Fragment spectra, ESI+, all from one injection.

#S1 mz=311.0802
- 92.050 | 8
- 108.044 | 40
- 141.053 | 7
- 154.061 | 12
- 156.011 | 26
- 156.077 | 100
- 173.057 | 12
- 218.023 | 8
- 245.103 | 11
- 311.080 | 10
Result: [M+H]+ of C12H14N4O4S, probably Sulfadimethoxine, COc1cc(NS(=O)(=O)c2ccc(N)cc2)nc(OC)n1. Class: Benzene and substituted derivatives. Confidence 0.78. Eluted at 3.8 min.
Ranked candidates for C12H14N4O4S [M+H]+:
  Sulfadimethoxine, COc1cc(NS(=O)(=O)c2ccc(N)cc2)nc(OC)n1 (78%)
  sulphamoprine, COc1cc(OC)nc(NS(=O)(=O)c2ccc(N)cc2)n1 (9%)
  Sulfadoxine, COc1ncnc(NS(=O)(=O)c2ccc(N)cc2)c1OC (5%)
  none of these (8%)
Peak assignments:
  92.050 C6H6N+ (piece *c1ccc(N)cc1)
  108.044 C6H6NO+
  154.061 C6H8N3O2+ (piece *Nc1cc(OC)nc(OC)n1)
  156.011 C6H6NO2S+ (piece *S(=O)(=O)c1ccc(N)cc1)
  156.077 C6H10N3O2+ (piece *Nc1cc(OC)nc(OC)n1)
  173.057 C6H9N2O4+
  218.023 C6H8N3O4S+ (piece *S(=O)(=O)Nc1cc(OC)nc(OC)n1)
  245.103 C12H13N4O2+ (H2O2S lost)
  311.080 C12H15N4O4S+ precursor

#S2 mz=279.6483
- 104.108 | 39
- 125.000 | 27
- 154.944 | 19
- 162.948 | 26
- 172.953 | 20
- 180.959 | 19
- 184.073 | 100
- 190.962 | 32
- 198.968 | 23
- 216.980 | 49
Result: Unassigned. Eluted at 6.3 min.

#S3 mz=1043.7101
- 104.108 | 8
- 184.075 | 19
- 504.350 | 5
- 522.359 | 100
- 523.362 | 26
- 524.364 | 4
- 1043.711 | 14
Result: Ion formula C52H105N2O14P2+; adduct and structure open. Some main peaks are unassigned, so the spectrum may be mixed. Eluted at 6.7 min.

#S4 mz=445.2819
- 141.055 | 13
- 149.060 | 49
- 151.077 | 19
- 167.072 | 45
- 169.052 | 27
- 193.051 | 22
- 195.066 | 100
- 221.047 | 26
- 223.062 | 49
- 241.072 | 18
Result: Ranked ion formulas (unconfirmed): C22H42N2O5P+, score 0.08. Eluted at 6.8 min.

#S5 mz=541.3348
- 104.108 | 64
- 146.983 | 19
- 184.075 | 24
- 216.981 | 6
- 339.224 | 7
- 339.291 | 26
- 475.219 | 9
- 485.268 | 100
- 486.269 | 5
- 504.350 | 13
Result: Mass differences fit C4H8 to 485.268. Low-mass fragments fit 104.108 C5H14NO+. Possible markers: 104.108 (choline). Eluted at 6.7 min.

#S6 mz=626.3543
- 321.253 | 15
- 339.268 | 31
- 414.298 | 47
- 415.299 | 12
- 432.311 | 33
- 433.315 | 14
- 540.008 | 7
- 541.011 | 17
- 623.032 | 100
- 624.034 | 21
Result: Ion C32H52NO11+, likely [M+H]+ of C32H51NO11; structure open. Eluted at 4.8 min.

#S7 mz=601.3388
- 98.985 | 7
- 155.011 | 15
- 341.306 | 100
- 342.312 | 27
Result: Probably LPI 18:0, C27H53O12P, as [M+H]+. Confidence 0.76. Eluted at 6.9 min.
Peak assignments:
  98.985 H4O4P+
  341.306 C21H41O3+

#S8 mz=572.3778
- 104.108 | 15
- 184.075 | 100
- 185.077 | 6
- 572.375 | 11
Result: Tentatively the lipid LPC 22:4 (C30H54NO7P, [M+H]+). Confidence 0.53. Eluted at 6.8 min.
Peak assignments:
  104.108 C5H14NO+
  572.375 C30H55NO7P+ precursor

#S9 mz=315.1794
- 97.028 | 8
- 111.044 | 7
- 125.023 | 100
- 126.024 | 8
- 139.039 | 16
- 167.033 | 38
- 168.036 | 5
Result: Best ion formula, uncertain: C16H27O6+. Confidence 0.59. Eluted at 5.9 min.
Peak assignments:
  97.028 C5H5O2+
  111.044 C6H7O2+
  125.023 C6H5O3+
  139.039 C7H7O3+
  167.033 C8H7O4+

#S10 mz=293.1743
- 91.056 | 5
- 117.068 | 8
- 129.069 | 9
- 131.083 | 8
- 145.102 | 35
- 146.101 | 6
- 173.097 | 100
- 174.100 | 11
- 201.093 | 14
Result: Ion C17H25O4+, likely [M+H]+ of C17H24O4; structure open. Confidence 0.89. Eluted at 6.0 min.
Ranked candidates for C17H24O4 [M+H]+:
  diethyl 2-benzylhexanedioate, CCOC(=O)CCCC(Cc1ccccc1)C(=O)OCC (7%)
  diethyl 2-ethyl-2-(2-phenylethyl)propanedioate, CCOC(=O)C(CC)(CCc1ccccc1)C(=O)OCC (4%)
  none of these (89%)
Peak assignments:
  91.056 C7H7+
  129.069 C10H9+
  145.102 C11H13+
  173.097 C12H13O+

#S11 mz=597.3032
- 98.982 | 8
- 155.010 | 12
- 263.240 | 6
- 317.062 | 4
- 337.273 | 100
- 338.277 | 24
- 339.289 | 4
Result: Tentatively the lipid LPI 18:2 (C27H49O12P, [M+H]+). Confidence 0.65. Eluted at 6.1 min.
Peak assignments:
  155.010 C3H8O5P+
  263.240 C18H31O+
  337.273 C21H37O3+
  339.289 C21H39O3+

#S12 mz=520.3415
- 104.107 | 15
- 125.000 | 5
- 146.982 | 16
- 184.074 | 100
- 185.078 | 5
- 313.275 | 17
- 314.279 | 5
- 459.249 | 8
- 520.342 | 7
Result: Tentatively the lipid LPC 18:2 (C26H50NO7P, [M+H]+). Confidence 0.54. Eluted at 6.4 min.
Peak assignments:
  104.107 C5H14NO+
  125.000 C2H6O4P+
  313.275 C19H37O3+
  520.342 C26H51NO7P+ precursor

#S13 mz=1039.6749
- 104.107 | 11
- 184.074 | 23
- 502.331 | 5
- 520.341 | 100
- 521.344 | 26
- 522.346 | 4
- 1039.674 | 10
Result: Best ion formula, uncertain: C52H101N2O14P2+. Some main peaks are unassigned, so the spectrum may be mixed. Eluted at 6.3 min.

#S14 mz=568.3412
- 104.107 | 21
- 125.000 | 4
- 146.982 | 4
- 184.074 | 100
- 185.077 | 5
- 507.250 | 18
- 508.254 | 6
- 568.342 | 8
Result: Probably LPC 22:6, C30H50NO7P, as [M+H]+. Confidence 0.86. Eluted at 6.3 min.
Peak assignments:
  104.107 C5H14NO+
  125.000 C2H6O4P+
  568.342 C30H51NO7P+ precursor

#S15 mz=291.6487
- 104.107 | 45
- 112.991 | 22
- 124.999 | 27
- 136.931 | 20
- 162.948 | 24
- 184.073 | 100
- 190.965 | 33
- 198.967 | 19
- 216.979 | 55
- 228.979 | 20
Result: Unknown. Eluted at 6.3 min.

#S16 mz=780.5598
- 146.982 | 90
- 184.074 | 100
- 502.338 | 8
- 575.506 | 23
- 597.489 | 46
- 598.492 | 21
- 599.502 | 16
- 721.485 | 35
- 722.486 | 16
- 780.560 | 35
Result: Tentatively the lipid PC 36:5 (C44H78NO8P, [M+H]+). Confidence 0.58. Eluted at 6.8 min.
Peak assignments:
  146.982 C4H4O4P+
  575.506 C37H67O4+
  721.485 C41H70O8P+ (C3H9N lost)
  780.560 C44H79NO8P+ precursor

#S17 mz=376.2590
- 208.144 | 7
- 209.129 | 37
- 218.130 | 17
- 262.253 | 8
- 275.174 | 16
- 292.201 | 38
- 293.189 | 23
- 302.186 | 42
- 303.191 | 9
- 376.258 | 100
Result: [M+H]+ of C21H33N3O3, probably CC(C)(C)C(=O)Nc1cc(NC(=O)C(C)(C)C)cc(NC(=O)C(C)(C)C)c1. Class: Benzene and substituted derivatives. Confidence 0.70. Eluted at 5.5 min.
Ranked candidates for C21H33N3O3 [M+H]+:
  CC(C)(C)C(=O)Nc1cc(NC(=O)C(C)(C)C)cc(NC(=O)C(C)(C)C)c1 (70%)
  none of these (30%)
Peak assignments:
  208.144 C11H18N3O+
  209.129 C11H17N2O2+
  218.130 C12H16N3O+
  262.253 C18H32N+
  275.174 C16H23N2O2+ (piece *c1cc(NC(=O)C(C)(C)C)cc(NC(=O)C(C)(C)C)c1)
  292.201 C16H26N3O2+ (piece *Nc1cc(NC(=O)C(C)(C)C)cc(NC(=O)C(C)(C)C)c1)
  302.186 C17H24N3O2+ (C4H10O lost)
  376.258 C21H34N3O3+ precursor

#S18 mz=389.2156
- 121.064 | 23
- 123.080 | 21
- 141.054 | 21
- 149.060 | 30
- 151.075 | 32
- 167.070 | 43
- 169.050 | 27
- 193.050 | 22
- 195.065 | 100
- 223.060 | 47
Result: Best ion formula, uncertain: C19H33O8+. This scan alone may not settle the call. Confidence 0.63. Eluted at 5.3 min.
Peak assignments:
  121.064 C8H9O+
  123.080 C8H11O+
  141.054 C7H9O3+
  149.060 C9H9O2+
  151.075 C9H11O2+
  167.070 C9H11O3+
  169.050 C8H9O4+
  193.050 C10H9O4+
  195.065 C10H11O4+

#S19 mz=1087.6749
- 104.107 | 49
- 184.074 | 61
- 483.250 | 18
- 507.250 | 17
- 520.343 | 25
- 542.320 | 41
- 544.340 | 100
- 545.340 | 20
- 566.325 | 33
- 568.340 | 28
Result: Best ion formula, uncertain: C56H101N2O14P2+. Another ion of the same compound would help confirm this. Some main peaks are unassigned, so the spectrum may be mixed. Eluted at 6.4 min.

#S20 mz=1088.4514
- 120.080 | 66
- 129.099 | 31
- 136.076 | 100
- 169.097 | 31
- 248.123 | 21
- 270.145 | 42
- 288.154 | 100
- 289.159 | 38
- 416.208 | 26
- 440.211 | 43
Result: No confident match or formula. Eluted at 5.6 min.

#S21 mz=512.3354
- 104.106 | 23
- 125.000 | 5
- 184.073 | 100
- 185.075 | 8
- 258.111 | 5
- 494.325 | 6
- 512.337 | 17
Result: Tentatively the lipid LPC 16:0;O (C24H50NO8P, [M+H]+). This scan alone may not settle the call. Confidence 0.77. Eluted at 5.1 min.
Peak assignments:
  104.106 C5H14NO+
  125.000 C2H6O4P+
  494.325 C24H49NO7P+ (H2O lost)
  512.337 C24H51NO8P+ precursor

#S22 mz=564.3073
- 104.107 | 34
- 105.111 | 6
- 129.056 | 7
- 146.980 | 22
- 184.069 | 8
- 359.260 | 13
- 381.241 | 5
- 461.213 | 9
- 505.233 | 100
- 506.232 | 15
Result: Probably LPC 20:5, C28H48NO7P, as [M+Na]+. Confidence 0.72. Eluted at 6.0 min.
Peak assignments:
  104.107 C5H14NO+
  129.056 C6H9O3+
  505.233 C25H39NaO7P+ (C3H9N lost)
  506.232 C24H38NNaO7P+ (C4H10 lost)

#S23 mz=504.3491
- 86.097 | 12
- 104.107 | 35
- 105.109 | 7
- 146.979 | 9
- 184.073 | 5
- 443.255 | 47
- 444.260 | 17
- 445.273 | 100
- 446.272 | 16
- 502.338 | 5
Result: Tentatively the lipid LPC O-16:0 (C24H52NO6P, [M+Na]+). Confidence 0.61. Eluted at 6.8 min.
Peak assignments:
  86.097 C5H12N+
  104.107 C5H14NO+
  445.273 C21H43NaO6P+ (C3H9N lost)

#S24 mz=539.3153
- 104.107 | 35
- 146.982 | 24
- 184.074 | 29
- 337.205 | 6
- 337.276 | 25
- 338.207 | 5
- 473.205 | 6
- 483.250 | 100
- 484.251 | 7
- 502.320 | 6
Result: Best ion formula, uncertain: C27H48NaO9+. Another ion of the same compound would help confirm this. Some main peaks are unassigned, so the spectrum may be mixed. Eluted at 6.4 min.

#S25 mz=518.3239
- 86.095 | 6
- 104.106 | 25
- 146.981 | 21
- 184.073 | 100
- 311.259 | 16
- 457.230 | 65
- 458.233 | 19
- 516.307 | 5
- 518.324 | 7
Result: Ion C26H49NO7P+, likely [M+H]+ of C26H48NO7P; structure open. Class: Glycerophospholipids. Confidence 0.84. Eluted at 6.1 min.
Peak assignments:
  86.095 C5H12N+
  104.106 C5H14NO+
  311.259 C19H35O3+
  518.324 C26H49NO7P+ precursor

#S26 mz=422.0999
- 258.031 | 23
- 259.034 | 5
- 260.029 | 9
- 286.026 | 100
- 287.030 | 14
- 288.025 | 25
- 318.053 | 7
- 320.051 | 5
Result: [M+H]+ of C20H20ClNO7, probably O-Des[2-aminoethyl]-O-carboxymethyl dehydroamlodipine, CCOC(=O)c1c(COCC(=O)O)nc(C)c(C(=O)OC)c1-c1ccccc1Cl. Class: Benzene and substituted derivatives. Confidence 0.88. Eluted at 5.0 min.
Ranked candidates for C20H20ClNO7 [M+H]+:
  O-Des[2-aminoethyl]-O-carboxymethyl dehydroamlodipine, CCOC(=O)c1c(COCC(=O)O)nc(C)c(C(=O)OC)c1-c1ccccc1Cl (88%)
  none of these (12%)
Peak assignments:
  258.031 C14H9ClNO2+
  286.026 C15H9ClNO3+
  318.053 C16H13ClNO4+

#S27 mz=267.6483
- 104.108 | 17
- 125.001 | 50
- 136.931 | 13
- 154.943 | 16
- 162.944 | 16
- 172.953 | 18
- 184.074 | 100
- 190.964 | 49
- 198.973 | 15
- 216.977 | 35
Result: Unassigned. Eluted at 6.5 min.

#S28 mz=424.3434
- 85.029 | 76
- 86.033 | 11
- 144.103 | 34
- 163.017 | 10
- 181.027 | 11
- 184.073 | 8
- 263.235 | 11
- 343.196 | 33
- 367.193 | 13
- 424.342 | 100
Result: Best ion formula, uncertain: C25H46NO4+. Class: Fatty Acyls. Confidence 0.87. Eluted at 6.5 min.
Peak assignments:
  85.029 C4H5O2+
  144.103 C7H14NO2+
  263.235 C18H31O+
  424.342 C25H46NO4+ precursor

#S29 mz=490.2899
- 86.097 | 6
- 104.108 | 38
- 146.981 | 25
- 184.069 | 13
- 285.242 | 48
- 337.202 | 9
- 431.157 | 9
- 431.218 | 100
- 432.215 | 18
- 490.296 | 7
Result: Tentatively the lipid LPC 14:0 (C22H46NO7P, [M+Na]+). Confidence 0.68. Eluted at 5.9 min.
Peak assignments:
  86.097 C5H12N+
  104.108 C5H14NO+
  146.981 C2H5NaO4P+
  285.242 C17H33O3+
  431.218 C19H37NaO7P+ (C3H9N lost)
  432.215 C18H36NNaO7P+ (C4H10 lost)
  490.296 C22H46NNaO7P+ precursor

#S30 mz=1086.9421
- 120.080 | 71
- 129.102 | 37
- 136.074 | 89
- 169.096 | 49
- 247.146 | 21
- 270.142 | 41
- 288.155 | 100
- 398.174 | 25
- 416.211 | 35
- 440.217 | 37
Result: Best ion formula, uncertain: C71H124NO6+. Confidence 0.61. Eluted at 5.7 min.
Peak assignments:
  247.146 C19H19+
  416.211 C23H30NO6+

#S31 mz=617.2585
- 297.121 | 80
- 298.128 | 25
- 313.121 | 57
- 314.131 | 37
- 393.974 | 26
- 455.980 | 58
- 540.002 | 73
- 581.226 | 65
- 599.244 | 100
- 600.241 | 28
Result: Best ion formula, uncertain: C33H37N4O8+. This scan alone may not settle the call. Confidence 0.75. Eluted at 5.2 min.
Peak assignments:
  314.131 C20H16N3O+
  599.244 C33H35N4O7+ (H2O lost)
  600.241 C33H34N3O8+ (NH3 lost)

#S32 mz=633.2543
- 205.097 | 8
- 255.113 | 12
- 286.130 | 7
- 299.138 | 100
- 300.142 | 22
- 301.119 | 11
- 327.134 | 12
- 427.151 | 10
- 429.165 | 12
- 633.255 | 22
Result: Best ion formula, uncertain: C33H37N4O9+. Confidence 0.66. Eluted at 5.2 min.
Peak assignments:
  205.097 C11H13N2O2+
  255.113 C15H15N2O2+
  286.130 C13H20NO6+
  327.134 C18H19N2O4+
  633.255 C33H37N4O9+ precursor

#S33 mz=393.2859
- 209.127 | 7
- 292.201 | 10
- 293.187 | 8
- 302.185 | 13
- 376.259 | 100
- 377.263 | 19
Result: Tentatively CC(C)(C)C(=O)Nc1cc(NC(=O)C(C)(C)C)cc(NC(=O)C(C)(C)C)c1 (C21H33N3O3, [M+NH4]+). Class: Benzene and substituted derivatives. Confidence 0.67. Eluted at 5.5 min.
Ranked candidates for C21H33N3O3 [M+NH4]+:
  CC(C)(C)C(=O)Nc1cc(NC(=O)C(C)(C)C)cc(NC(=O)C(C)(C)C)c1 (67%)
  N-[3,5-bis(2-methylbutanoylamino)phenyl]-2-methylbutanamide, CCC(C)C(=O)Nc1cc(NC(=O)C(C)CC)cc(NC(=O)C(C)CC)c1 (5%)
  none of these (28%)
Peak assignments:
  209.127 C11H17N2O2+
  292.201 C16H26N3O2+
  293.187 C16H25N2O3+
  376.259 C21H34N3O3+ (NH3 lost)

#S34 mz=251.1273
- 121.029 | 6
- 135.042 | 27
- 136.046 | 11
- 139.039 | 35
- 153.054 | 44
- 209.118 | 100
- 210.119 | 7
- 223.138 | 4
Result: Ion C14H19O4+, likely [M+H]+ of C14H18O4; structure open. Confidence 0.79. Eluted at 5.4 min.
Peak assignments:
  121.029 C7H5O2+
  135.042 C8H7O2+
  139.039 C7H7O3+
  153.054 C8H9O3+ (C6H10O lost)
  209.118 C12H17O3+ (C2H2O lost)

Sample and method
Sample origin: Homo sapiens
Acquired on: maXis
Study design: Plasma from patients with Staphylococcus aureus infection was profiled by untargeted LC-MS/MS to find infection biomarkers.
Material: plasma
Dataset: S aureus infection biomarkers
Tags: GNPS, Metabolomics, plasma, human
